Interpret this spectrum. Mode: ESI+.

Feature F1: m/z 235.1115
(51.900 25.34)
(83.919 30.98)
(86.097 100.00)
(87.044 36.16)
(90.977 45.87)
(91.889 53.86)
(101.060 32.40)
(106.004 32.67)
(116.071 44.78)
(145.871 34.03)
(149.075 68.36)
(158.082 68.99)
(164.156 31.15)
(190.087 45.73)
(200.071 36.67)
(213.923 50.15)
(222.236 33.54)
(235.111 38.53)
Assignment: Ion formula probably C9H19N2O3S+. This spectrum alone may not be enough to confirm it. Retention time: 2.4 min.

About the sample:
Sample origin: Homo sapiens
Instrument: Q Exactive
Preparation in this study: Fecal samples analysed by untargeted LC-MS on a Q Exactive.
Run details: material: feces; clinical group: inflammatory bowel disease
Data set: IBD Stool Samples Metabolomics
Tags: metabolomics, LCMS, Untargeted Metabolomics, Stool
